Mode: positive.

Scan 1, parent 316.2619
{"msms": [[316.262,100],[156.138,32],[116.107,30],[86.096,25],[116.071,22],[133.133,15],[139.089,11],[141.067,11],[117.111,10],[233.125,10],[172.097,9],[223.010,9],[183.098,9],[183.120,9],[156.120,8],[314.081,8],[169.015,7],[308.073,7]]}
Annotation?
By mass alone: 133.133 C6H17N2O+, 116.071 C5H10NO2+, 86.096 C5H12N+. Commonly read as 86.096 (leucine or isoleucine immonium), though other structures fit. RT 2.4 min.

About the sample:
Species: Mus musculus
Instrument: maXis
Preparation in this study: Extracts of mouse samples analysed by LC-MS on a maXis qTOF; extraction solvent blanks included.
Model: MUP-uPA
Genotype: Cd8a knockout
Dataset: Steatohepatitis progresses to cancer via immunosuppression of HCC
Keywords: HCC, NAFLD, NASH
Repository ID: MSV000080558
